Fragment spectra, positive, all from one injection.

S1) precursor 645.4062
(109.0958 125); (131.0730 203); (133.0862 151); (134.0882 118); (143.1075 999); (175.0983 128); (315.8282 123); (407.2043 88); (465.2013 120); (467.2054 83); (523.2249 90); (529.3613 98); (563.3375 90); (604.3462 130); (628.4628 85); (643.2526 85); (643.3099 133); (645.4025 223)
Tentative composition C30H61O14+. RT = 4.4 min

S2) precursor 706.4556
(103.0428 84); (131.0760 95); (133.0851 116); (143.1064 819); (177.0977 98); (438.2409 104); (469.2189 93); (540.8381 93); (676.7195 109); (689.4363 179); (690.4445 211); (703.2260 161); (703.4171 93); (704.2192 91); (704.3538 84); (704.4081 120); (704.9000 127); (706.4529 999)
Tentative composition C32H68NO15+. This scan alone may not settle the call. RT = 4.4 min

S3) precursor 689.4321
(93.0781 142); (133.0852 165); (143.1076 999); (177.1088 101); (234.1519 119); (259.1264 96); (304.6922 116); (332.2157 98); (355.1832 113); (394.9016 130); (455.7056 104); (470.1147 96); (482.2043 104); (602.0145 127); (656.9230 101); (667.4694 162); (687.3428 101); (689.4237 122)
Tentative composition C32H65O15+. This ion alone may not settle the call. RT = 4.4 min

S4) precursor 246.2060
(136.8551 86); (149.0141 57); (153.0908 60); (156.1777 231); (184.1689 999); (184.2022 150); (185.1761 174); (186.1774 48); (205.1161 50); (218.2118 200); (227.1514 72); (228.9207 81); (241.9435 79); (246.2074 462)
Ion C13H28NO3+, likely [M+H]+ of C13H27NO3; structure open. This scan alone may not settle the call. Confidence 0.75. RT = 4.4 min.
Structure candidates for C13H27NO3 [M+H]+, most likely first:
  10% N-[2-(2-hydroxyethoxy)ethyl]nonanamide, CCCCCCCCC(=O)NCCOCCO
  3% N-[3-(2-hydroxyethoxy)propyl]octanamide, CCCCCCCC(=O)NCCCOCCO
  87% other
Peak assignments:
  184.1689 C11H22NO+ loss of C2H6O2
  218.2118 C12H28NO2+ loss of CO
  246.2074 precursor

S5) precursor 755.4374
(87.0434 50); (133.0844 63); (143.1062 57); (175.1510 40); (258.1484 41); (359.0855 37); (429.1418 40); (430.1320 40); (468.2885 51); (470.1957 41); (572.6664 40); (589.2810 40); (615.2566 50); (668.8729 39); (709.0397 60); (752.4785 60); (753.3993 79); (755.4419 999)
Tentative composition C34H68NaO16+. This ion alone may not settle the call. RT = 4.4 min

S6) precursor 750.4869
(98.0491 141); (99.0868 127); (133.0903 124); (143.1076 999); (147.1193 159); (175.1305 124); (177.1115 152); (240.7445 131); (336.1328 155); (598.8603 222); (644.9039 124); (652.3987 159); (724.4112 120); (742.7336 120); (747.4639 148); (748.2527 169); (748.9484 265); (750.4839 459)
Tentative composition C34H72NO16+. This scan alone may not settle the call. RT = 4.4 min

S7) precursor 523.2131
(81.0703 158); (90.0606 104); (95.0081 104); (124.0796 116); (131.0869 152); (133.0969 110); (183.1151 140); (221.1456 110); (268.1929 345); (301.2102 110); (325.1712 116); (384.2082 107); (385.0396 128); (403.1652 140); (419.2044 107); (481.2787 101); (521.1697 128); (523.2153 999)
Tentative composition C24H36NaO11+. This scan alone may not settle the call. RT = 4.4 min

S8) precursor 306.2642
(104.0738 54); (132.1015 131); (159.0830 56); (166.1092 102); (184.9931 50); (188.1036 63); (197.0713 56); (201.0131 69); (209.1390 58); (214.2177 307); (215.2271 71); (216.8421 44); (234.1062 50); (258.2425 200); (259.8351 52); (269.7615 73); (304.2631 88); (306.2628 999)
Tentative composition C16H36NO4+. RT = 4.5 min

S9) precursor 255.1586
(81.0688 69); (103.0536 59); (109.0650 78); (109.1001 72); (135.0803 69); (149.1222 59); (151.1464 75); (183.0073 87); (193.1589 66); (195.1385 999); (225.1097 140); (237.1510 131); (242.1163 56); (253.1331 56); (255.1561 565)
Candidate ion formulas, none certain: C14H23O4+ (score 0.93, explains 56%). If right, neutral C14H22O4, [M+H]+. If C14H23O4+: assigned ions: 195.1385 C12H19O2+, 193.1589 C13H21O+, 135.0803 C9H11O+, 109.1001 C8H13+, 109.0650 C7H9O+, 103.0536 C8H7+, 81.0688 C6H9+. RT = 4.5 min

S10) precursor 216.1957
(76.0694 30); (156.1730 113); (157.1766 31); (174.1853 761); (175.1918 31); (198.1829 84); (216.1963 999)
Ion C12H26NO2+, likely [M+H]+ of C12H25NO2; structure open. This scan alone may not settle the call. Confidence 0.80. RT = 4.5 min.
Peak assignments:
  174.1853 C10H24NO+ loss of C2H2O
  216.1963 precursor

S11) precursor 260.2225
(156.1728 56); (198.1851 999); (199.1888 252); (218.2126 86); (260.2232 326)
Tentative composition C14H30NO3+. This scan alone may not settle the call. Confidence 0.72. RT = 4.5 min.
Structure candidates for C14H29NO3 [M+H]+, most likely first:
  29% N-[2-(2-hydroxyethoxy)ethyl]decanamide, CCCCCCCCCC(=O)NCCOCCO
  71% other
Peak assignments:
  198.1851 C12H24NO+ loss of C2H6O2
  260.2232 precursor

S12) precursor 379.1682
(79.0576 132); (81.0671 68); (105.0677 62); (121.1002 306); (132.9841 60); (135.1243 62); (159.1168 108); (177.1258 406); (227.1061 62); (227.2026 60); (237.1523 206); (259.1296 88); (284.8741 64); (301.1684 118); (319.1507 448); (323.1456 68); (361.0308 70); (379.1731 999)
Fragments with one fitting formula: 159.1168 C12H15+, 121.1002 C9H13+. RT = 4.6 min

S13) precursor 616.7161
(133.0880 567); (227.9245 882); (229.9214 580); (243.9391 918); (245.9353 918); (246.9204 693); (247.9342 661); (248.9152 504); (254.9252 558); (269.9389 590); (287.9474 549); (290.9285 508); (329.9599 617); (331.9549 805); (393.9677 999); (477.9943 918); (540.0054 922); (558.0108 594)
Reads as inorganic or metal-containing ion. Confidence 0.80. RT = 4.6 min

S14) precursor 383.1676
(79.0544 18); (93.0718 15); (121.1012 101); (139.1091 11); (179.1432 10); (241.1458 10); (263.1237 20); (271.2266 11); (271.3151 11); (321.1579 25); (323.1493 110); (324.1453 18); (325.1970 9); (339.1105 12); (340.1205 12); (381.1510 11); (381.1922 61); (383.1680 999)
Ion C17H28NaO8+, likely [M+Na]+ of C17H28O8; structure open. Likely class: Carboxylic acids and derivatives. Confidence 0.90. RT = 4.6 min.
Structure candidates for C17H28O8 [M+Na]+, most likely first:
  30% 4,6,8-triacetyloxynonan-2-yl acetate, CC(=O)OC(C)CC(CC(CC(C)OC(C)=O)OC(C)=O)OC(C)=O
  20% [5-acetyloxy-3,3-bis(2-acetyloxyethyl)pentyl] acetate, CC(=O)OCCC(CCOC(C)=O)(CCOC(C)=O)CCOC(C)=O
  7% [(2R,3R,4R,5S)-3,4,5-triacetyloxynonan-2-yl] acetate, CCCCC(OC(C)=O)C(OC(C)=O)C(OC(C)=O)C(C)OC(C)=O
  4% [(2S,3S,4R)-2,3,4-triacetyloxynonyl] acetate, CCCCCC(OC(C)=O)C(OC(C)=O)C(COC(C)=O)OC(C)=O
  39% other
Peak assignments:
  79.0544 C6H7+
  121.1012 C9H13+
  139.1091 C7H16NaO+
  179.1432 C12H19O+
  263.1237 C13H20NaO4+
  323.1493 C17H23O6+ loss of H5NaO2
  383.1680 precursor

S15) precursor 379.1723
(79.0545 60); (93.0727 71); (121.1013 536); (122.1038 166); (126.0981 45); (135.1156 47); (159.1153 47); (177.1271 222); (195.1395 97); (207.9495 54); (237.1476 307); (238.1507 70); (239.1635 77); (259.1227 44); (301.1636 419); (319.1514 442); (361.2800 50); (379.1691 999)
Tentative composition C18H28NaO7+. Confidence 0.58. RT = 4.6 min.
Peak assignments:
  79.0545 C6H7+
  121.1013 C9H13+
  135.1156 C10H15+
  177.1271 C12H17O+
  237.1476 C14H21O3+
  239.1635 C14H23O3+
  301.1636 C15H25O6+ loss of C3H3NaO
  319.1514 C16H24NaO5+ loss of C2H4O2
  379.1691 precursor

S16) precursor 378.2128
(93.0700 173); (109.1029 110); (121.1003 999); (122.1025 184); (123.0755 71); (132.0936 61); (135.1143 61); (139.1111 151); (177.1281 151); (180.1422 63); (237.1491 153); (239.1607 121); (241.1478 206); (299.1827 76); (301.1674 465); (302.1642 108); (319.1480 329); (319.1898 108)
Tentative composition C17H32NO8+. This scan alone may not settle the call. RT = 4.6 min

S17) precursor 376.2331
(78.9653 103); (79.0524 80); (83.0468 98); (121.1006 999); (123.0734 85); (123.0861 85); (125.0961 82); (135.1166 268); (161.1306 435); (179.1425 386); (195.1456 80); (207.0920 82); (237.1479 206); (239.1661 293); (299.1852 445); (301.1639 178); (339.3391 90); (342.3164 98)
Tentative composition C18H34NO7+. Confidence 0.60. RT = 4.6 min.
Peak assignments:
  121.1006 C9H13+
  125.0961 C8H13O+
  135.1166 C10H15+
  179.1425 C12H19O+
  239.1661 C17H21N+•
  299.1852 C16H27O5+ loss of C2H7NO2
  301.1639 C15H25O6+ loss of C3H9NO

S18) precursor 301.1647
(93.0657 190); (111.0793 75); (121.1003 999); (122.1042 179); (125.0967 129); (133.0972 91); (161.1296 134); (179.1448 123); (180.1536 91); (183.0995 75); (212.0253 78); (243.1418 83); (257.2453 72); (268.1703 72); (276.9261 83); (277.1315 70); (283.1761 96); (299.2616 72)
The ion is C15H25O6+. This scan alone may not settle the call. Confidence 0.92. RT = 4.6 min.
Peak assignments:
  111.0793 C7H11O+
  121.1003 C9H13+
  125.0967 C8H13O+

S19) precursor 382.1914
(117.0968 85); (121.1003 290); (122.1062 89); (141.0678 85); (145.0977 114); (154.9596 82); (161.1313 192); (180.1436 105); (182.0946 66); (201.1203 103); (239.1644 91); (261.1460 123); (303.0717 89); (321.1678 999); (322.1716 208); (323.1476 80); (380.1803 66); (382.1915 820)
Ion C18H30NaO7+, likely [M+Na]+ of C18H30O7; structure open. The selected precursor is its M+1 isotope peak. Confidence 0.73. RT = 4.6 min

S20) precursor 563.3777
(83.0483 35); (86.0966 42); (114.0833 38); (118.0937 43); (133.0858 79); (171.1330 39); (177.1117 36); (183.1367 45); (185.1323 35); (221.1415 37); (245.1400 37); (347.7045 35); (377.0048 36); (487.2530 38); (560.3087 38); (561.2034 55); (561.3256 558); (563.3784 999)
Tentative composition C27H56NaO10+. This ion alone may not settle the call. RT = 4.6 min

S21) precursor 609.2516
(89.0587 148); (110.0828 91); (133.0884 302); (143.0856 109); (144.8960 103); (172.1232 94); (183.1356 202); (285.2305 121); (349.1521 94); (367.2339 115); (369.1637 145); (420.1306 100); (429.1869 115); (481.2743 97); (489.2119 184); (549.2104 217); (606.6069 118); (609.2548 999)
Tentative composition C28H42NaO13+. This scan alone may not settle the call. RT = 4.7 min

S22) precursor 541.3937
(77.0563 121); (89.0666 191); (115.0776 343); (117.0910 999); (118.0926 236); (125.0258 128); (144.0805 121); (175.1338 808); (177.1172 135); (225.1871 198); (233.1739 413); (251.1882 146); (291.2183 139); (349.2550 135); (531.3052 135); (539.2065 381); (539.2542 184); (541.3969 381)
Likely PPG (9), CC(O)COC(C)COC(C)COC(C)COC(C)COC(C)COC(C)COC(C)COC(C)CO (C27H56O10, [M+H]+). RT = 4.7 min

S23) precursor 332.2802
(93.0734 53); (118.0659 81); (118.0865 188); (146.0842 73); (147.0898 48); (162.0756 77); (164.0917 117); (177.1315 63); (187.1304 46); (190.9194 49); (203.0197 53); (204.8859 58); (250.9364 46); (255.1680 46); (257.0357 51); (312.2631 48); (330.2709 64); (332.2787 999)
Tentative composition C18H38NO4+. This scan alone may not settle the call. RT = 4.7 min

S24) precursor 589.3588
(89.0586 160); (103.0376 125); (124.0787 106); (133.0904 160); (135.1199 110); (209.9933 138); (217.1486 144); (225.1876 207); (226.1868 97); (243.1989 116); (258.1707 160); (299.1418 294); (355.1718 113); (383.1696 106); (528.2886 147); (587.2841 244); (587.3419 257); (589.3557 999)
Fragments with one fitting formula: 89.0586 C4H9O2+. Commonly read as 89.0586 (polyethylene glycol unit), though other structures fit. RT = 4.7 min

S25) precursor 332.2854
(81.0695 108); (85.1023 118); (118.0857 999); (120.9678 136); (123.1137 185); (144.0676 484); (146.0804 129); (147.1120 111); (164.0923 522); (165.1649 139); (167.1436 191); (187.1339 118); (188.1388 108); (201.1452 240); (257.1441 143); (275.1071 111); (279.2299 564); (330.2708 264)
Fragments with one fitting formula: 118.0857 C5H12NO2+, 81.0695 C6H9+. RT = 4.7 min

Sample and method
Source: Homo sapiens
MS platform: maXis
Study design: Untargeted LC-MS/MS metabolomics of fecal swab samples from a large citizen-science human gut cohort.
Clinical group: unhealthy (not otherwise specified)
Material: feces
Extract: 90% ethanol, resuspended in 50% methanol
Study: AmericanGut3K dataset
